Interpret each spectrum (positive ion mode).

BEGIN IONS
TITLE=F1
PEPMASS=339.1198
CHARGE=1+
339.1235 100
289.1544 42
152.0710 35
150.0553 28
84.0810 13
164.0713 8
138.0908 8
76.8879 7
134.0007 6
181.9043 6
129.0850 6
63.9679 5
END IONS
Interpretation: Low-mass fragments fit 152.0710 C8H10NO2+, 84.0810 C5H10N+. No confident formula. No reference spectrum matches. Retention time: 3.3 min.

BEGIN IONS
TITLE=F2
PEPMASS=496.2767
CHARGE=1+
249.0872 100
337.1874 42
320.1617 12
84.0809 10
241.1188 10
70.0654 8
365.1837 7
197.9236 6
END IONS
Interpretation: Low-mass fragments fit 84.0809 C5H10N+, 70.0654 C4H8N+. No confident formula. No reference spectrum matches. Retention time: 3.1 min.

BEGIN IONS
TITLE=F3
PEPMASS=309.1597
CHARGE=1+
309.1592 100 C19H21N2O2+ precursor
209.1080 37 C14H13N2+ loss of C5H8O2
228.0483 21
291.1946 8
81.0701 8 C6H9+
55.0547 7 C4H7+
101.0596 6 C5H9O2+
109.0651 6 C7H9O+
229.0559 6
59.0498 5 C3H7O+
99.0805 5 C6H11O+
195.9981 5
84.0811 5 C5H10N+
210.1113 5
END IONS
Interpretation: Ion formula probably C19H21N2O2+. This spectrum alone may not be enough to confirm it. Estimated probability 0.62. Retention time: 3.2 min.

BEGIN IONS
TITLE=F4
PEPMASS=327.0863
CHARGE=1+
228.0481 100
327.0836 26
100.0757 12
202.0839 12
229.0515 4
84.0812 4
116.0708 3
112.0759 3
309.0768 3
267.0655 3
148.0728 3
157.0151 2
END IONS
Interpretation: Ion formula probably C18H15O6+. Another ion of the same compound would help confirm this. Much of the strong signal is not assigned to this ion. Retention time: 3.2 min.

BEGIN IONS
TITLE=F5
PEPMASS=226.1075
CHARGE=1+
226.1078 100 C11H16NO4+ precursor
126.0551 65 C6H8NO2+ loss of C5H8O2
101.0597 24 C5H9O2+ loss of C6H7NO2
55.0547 19 C4H7+ loss of C7H9NO4
194.1180 16
162.0081 8
189.0915 6
84.9595 5
90.9768 4
145.1010 4
76.0077 3
117.1151 3
103.1043 3
53.9475 3
END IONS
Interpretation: Ion formula probably C11H16NO4+. Estimated probability 0.63. Retention time: 3.3 min.
Candidates for C11H15NO4 [M+H]+, with the chance of each: 0.35 5-(3-hydroxy-2-methyl-4-oxo-1-pyridinyl)pentanoic acid, Cc1c(O)c(=O)ccn1CCCCC(=O)O; 0.65 none of these

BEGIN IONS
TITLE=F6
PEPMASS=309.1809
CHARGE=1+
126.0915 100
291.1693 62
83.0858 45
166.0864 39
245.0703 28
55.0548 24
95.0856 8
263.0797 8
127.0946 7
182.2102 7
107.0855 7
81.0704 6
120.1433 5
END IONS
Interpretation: Composition C19H26NaO2+; not identified further. Another ion of the same compound would help confirm this. Much of the strong signal is not assigned to this ion. Retention time: 3.3 min.

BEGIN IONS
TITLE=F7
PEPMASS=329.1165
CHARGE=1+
184.0428 100 C8H10NO2S+ loss of C6H11NO3
329.1161 44 C14H21N2O5S+ precursor
72.0811 12 C4H10N+
283.1112 7 C13H19N2O3S+ loss of CH2O2
84.0811 7 C5H10N+
126.0549 7 C6H8NO2+
264.8730 6
105.0703 6 C8H9+
70.0653 6 C4H8N+
124.0757 4 C7H10NO+
156.0481 4
115.0217 4
311.2417 3
153.0537 3
END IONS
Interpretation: Ion formula probably C14H21N2O5S+. Estimated probability 0.62. Retention time: 3.1 min.

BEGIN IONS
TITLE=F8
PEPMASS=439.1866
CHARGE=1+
201.0550 100 C12H9O3+
439.1857 65 C24H27N2O6+ precursor
256.0603 56 C14H10NO4+ loss of C10H17NO2
323.0912 37 C19H15O5+ loss of C5H12N2O
70.0657 26 C4H8N+
422.1609 24 C24H24NO6+ loss of NH3
72.0812 24 C4H10N+
84.0811 20 C5H10N+
204.1021 10 C12H14NO2+
298.1073 10 C17H16NO4+ loss of C7H11NO2
315.1325 8
147.0439 7 C9H7O2+
258.0236 7
218.0828 5
END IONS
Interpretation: C24H27N2O6+; most likely C24H26N2O6 as [M+H]+. No structure assigned. Estimated probability 0.84. Retention time: 3.0 min.

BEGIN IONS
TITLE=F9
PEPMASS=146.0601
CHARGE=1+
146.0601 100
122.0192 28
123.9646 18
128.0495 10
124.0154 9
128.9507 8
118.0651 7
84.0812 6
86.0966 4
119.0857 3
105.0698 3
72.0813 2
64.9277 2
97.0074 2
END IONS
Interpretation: Composition C9H8NO+; not identified further. Retention time: 3.2 min.

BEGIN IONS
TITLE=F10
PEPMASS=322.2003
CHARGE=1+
322.2015 100 C18H28NO4+ precursor
204.1380 29 C13H18NO+ loss of C5H10O3
222.1494 14 C13H20NO2+ loss of C5H8O2
89.0421 12
101.0599 12 C5H9O2+
223.0866 10
84.0811 6 C5H10N+
83.0495 6 C5H7O+
86.0966 5 C5H12N+
177.1399 4
187.0490 3
116.0703 3 C5H10NO2+
95.0855 3 C7H11+
END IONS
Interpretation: Ion formula probably C18H28NO4+. A better scan would help confirm this. Estimated probability 0.72. Retention time: 3.0 min.

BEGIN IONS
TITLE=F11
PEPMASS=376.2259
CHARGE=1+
217.1375 100
70.0656 65 C4H8N+
86.0966 52 C5H12N+
172.1155 49
104.0529 41
263.1397 34 C14H19N2O3+ loss of C6H11NO
245.1329 26 C19H17+ loss of CH13N3O4
84.0812 19 C5H10N+
245.1877 7
120.0809 7 C8H10N+
376.2263 6 C20H30N3O4+ precursor
370.9629 6
56.0502 5 C3H6N+
END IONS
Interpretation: C20H30N3O4+; most likely C20H29N3O4 as [M+H]+. No structure assigned. Estimated probability 0.73. Retention time: 3.1 min.

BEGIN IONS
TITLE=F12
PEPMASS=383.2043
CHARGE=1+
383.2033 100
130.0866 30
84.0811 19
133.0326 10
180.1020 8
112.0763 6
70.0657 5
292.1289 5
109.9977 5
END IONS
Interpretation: Low-mass fragments fit 130.0866 C6H12NO2+, 112.0763 C6H10NO+, 84.0811 C5H10N+, 70.0657 C4H8N+. No confident formula. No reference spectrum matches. Retention time: 2.9 min.

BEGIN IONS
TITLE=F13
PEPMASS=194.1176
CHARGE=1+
194.1177 100 C11H16NO2+ precursor
135.0441 56 C8H7O2+ loss of C3H9N
58.0657 19 C3H8N+ loss of C8H8O2
71.9523 17
111.9686 14
130.9892 9
129.9789 7
112.9783 5
107.0493 4 C7H7O+ loss of C4H9NO
112.9671 3
70.9419 1
136.0475 1
105.0701 1
END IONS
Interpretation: C11H16NO2+; most likely C11H16NO2 as [M]+. No structure assigned. Estimated probability 0.81. Retention time: 3.2 min.
Candidates for C11H16NO2 [M]+, with the chance of each: 0.48 (4-carboxyphenyl)methyl-trimethylazanium, C[N+](C)(C)Cc1ccc(C(=O)O)cc1; 0.03 (3-carboxyphenyl)methyl-trimethylazanium, C[N+](C)(C)Cc1cccc(C(=O)O)c1; 0.49 none of these

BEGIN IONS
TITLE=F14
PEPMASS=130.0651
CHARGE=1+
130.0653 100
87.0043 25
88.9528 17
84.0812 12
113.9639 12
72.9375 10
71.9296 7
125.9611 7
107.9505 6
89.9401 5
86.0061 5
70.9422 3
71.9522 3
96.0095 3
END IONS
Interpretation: Ion formula probably C9H8N+. Possibly formed in the source. Retention time: 3.2 min.

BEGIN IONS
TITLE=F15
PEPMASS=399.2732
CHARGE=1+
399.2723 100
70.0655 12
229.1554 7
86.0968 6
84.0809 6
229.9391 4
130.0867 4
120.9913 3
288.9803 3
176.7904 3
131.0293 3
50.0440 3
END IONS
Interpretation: Low-mass fragments fit 130.0867 C6H12NO2+, 86.0968 C5H12N+, 84.0809 C5H10N+, 70.0655 C4H8N+. No confident formula. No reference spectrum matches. Retention time: 3.0 min.

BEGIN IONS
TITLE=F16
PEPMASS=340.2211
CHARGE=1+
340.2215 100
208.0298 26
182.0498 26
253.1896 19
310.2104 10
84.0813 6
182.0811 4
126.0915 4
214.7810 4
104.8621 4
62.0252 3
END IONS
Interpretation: Precursor loses CH2O to 310.2104. Low-mass fragments fit 126.0915 C7H12NO+, 84.0813 C5H10N+. No confident formula. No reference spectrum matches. Retention time: 3.1 min.

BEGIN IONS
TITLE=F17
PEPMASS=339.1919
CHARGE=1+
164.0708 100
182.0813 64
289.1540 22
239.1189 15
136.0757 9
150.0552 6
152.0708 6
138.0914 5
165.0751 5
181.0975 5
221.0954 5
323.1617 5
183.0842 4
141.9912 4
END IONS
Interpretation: Ion formula probably C20H28NaO3+. Another ion of the same compound would help confirm this. Much of the strong signal is not assigned to this ion. Retention time: 3.3 min.

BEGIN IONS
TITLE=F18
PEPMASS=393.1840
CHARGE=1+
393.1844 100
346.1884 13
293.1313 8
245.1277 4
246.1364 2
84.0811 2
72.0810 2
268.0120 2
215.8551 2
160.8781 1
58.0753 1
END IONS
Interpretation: Low-mass fragments fit 84.0811 C5H10N+, 72.0810 C4H10N+. Formula candidates: C20H29N2O4S+ (72% of fragment height). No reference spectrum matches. Retention time: 3.1 min.

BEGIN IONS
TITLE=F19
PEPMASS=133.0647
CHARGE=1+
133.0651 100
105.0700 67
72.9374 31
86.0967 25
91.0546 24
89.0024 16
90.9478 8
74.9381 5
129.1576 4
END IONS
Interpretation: Precursor loses CO to 105.0700, C2H2O to 91.0546. Low-mass fragments fit 105.0700 C8H9+, 91.0546 C7H7+, 86.0967 C5H12N+. No confident formula. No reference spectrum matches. Retention time: 3.3 min.

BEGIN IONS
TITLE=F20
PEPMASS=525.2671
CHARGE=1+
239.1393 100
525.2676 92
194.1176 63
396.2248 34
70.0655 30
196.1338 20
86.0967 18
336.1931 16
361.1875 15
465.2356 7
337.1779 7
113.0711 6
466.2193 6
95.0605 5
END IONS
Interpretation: Precursor loses C5H7NO3 to 396.2248. Low-mass fragments fit 113.0711 C5H9N2O+, 95.0605 C5H7N2+, 86.0967 C5H12N+, 70.0655 C4H8N+. No confident formula. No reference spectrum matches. Retention time: 3.1 min.

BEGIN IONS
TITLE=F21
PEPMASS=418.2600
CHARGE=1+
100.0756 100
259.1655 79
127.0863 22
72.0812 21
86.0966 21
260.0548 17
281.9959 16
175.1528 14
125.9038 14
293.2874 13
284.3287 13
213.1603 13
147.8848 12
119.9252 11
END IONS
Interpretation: Low-mass fragments fit 86.0966 C5H12N+, 72.0812 C4H10N+. No confident formula. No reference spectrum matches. Retention time: 3.3 min.

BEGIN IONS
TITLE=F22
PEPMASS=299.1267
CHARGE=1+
281.1169 100 C18H17O3+ loss of H2O
263.1069 81 C18H15O2+ loss of 2 H2O
107.0492 80 C7H7O+ loss of C11H12O3
133.0649 56 C9H9O+ loss of C9H10O3
187.0750 40 C12H11O2+ loss of C6H8O2
253.1956 36
126.0914 29
145.0646 28 C10H9O+ loss of C8H10O3
205.0853 12 C12H13O3+ loss of C6H6O
161.0603 9 C10H9O2+ loss of C8H10O2
239.1062 9 C16H15O2+ loss of C2H4O2
238.1725 8
235.1113 6 C17H15O+ loss of CH2O2 + H2O
211.1479 5 C16H19+ loss of C2O4
END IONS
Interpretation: Tentatively Enterolactone, O=C1OCC(Cc2cccc(O)c2)C1Cc1cccc(O)c1 or a related isomer (C18H18O4, [M+H]+). Estimated probability 0.63. Retention time: 3.3 min.
Candidates for C18H18O4 [M+H]+, with the chance of each: 0.30 Enterolactone, O=C1OCC(Cc2cccc(O)c2)C1Cc1cccc(O)c1; 0.03 4,5-bis[(3-hydroxyphenyl)methyl]oxolan-3-one, O=C1COC(Cc2cccc(O)c2)C1Cc1cccc(O)c1; 0.67 none of these

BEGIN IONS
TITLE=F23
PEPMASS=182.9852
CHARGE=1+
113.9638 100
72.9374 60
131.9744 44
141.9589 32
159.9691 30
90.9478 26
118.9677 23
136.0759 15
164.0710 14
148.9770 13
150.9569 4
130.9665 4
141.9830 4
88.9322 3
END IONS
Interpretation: Reads as inorganic or metal-containing ion. Estimated probability 0.80. Retention time: 3.1 min.

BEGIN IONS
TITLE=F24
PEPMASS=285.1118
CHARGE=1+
271.0749 100
267.1011 53 C17H15O3+ loss of H2O
199.0749 40 C13H11O2+ loss of C4H6O2
225.0914 30 C15H13O2+ loss of C2H4O2
107.0492 13 C7H7O+ loss of C10H10O3
249.0906 13 C17H13O2+ loss of 2 H2O
121.0648 11 C8H9O+ loss of C9H8O3
221.0961 9 C16H13O+ loss of CH2O2 + H2O
243.0820 8
239.1070 8 C16H15O2+ loss of CH2O2
285.1153 7 C17H17O4+ precursor
149.0616 7
207.0800 6 C15H11O+ loss of C2H6O3
61.0109 6
END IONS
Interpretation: C17H17O4+; most likely C17H16O4 as [M+H]+. No structure assigned. Estimated probability 0.74. Retention time: 3.2 min.

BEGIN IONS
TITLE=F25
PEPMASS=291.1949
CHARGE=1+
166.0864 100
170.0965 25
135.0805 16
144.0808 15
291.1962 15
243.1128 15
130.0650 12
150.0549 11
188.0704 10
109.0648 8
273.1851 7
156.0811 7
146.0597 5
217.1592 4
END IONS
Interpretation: Composition C18H27O3+; not identified further. A better scan would help confirm this. Much of the strong signal is not assigned to this ion. Retention time: 3.1 min.

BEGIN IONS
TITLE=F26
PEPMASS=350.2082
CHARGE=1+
157.1338 100 C8H17N2O+ loss of C10H11NO3
86.0965 74 C5H12N+
185.1291 20 C9H17N2O2+ loss of C9H11NO2
166.0871 17 C9H12NO2+ loss of C9H16N2O2
84.0809 9 C5H10N+
120.0808 9 C8H10N+
97.8805 6
200.2179 6
55.0547 5 C4H7+
69.0703 4 C5H9+
64.9919 4
55.0807 4
END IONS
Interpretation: Likely Ile-Ala-Phe, CCC(C)C(N)C(=O)NC(C)C(=O)NC(Cc1ccccc1)C(=O)O or a close isomer (C18H27N3O4, [M+H]+). Class: Polypeptides. Estimated probability 0.71. Retention time: 3.0 min.
Candidates for C18H27N3O4 [M+H]+, with the chance of each: 0.71 Ile-Ala-Phe, CCC(C)C(N)C(=O)NC(C)C(=O)NC(Cc1ccccc1)C(=O)O; 0.06 Leu-Ala-Phe, CC(C)CC(N)C(=O)NC(C)C(=O)NC(Cc1ccccc1)C(=O)O; 0.23 none of these

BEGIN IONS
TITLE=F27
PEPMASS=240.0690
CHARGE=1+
164.0709 100 C9H10NO2+ loss of C2H4OS
120.0810 49 C8H10N+ loss of C3H4O3S
131.0164 30 C5H7O2S+ loss of C6H7NO
212.0742 29 C10H14NO2S+ loss of CO
240.0692 26 C11H14NO3S+ precursor
83.0130 15 C4H3O2+ loss of C7H11NOS
192.0658 12 C10H10NO3+ loss of CH4S
166.0687 10 C9H12NS+ loss of C2H2O3
118.0655 6 C8H8N+ loss of C3H6O3S
94.0652 6 C6H8N+ loss of C5H6O3S
146.0601 6 C9H8NO+ loss of C2H6O2S
178.0868 6 C10H12NO2+ loss of CH2OS
110.0606 6 C6H8NO+ loss of C5H6O2S
165.0744 4
END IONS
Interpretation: Ion formula probably C11H14NO3S+. Estimated probability 0.58. Retention time: 3.0 min.
Candidates for C11H13NO3S [M+H]+, with the chance of each: 0.10 CSCCC1C(=O)OCc2ccc(C=O)n21; 0.90 none of these

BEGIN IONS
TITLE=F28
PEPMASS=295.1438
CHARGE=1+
295.1439 100 C18H19N2O2+ precursor
195.0918 61 C13H11N2+ loss of C5H8O2
101.0598 13 C5H9O2+ loss of C13H10N2
55.0548 10 C4H7+
83.0494 5 C5H7O+
196.0955 4
59.0498 2
END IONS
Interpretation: Tentatively 5-(2-phenylbenzimidazol-1-yl)pentanoic acid, O=C(O)CCCCn1c(-c2ccccc2)nc2ccccc21 (C18H18N2O2, [M+H]+). Estimated probability 0.62. Retention time: 3.0 min.
Candidates for C18H18N2O2 [M+H]+, with the chance of each: 0.62 5-(2-phenylbenzimidazol-1-yl)pentanoic acid, O=C(O)CCCCn1c(-c2ccccc2)nc2ccccc21; 0.03 5-(acridin-9-ylamino)pentanoic acid, O=C(O)CCCCNc1c2ccccc2nc2ccccc12; 0.35 none of these

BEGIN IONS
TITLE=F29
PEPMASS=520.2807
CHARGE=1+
206.1177 100 C12H16NO2+
520.2788 23 C22H42N5O7S+ precursor
220.1337 22 C13H18NO2+
425.2459 16
107.0492 9 C7H7O+
86.0965 8 C5H12N+
112.1120 6 C7H14N+
149.0601 5 C9H9O2+
207.1206 5
70.0655 5 C4H8N+
173.1284 5 C8H17N2O2+
130.9796 5 C4H3O3S+
84.0814 4 C5H10N+
88.8802 4
END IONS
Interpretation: C22H42N5O7S+; most likely C22H41N5O7S as [M+H]+. No structure assigned. Class: Polypeptides. A better scan would help confirm this. Estimated probability 0.89. Retention time: 3.0 min.

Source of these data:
Organism: Rattus norvegicus
MS platform: Q Exactive
Preparation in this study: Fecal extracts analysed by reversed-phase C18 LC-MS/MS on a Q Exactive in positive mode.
Material: feces
Treatment: control diet
Study: ONR Primary - Rat - fecal
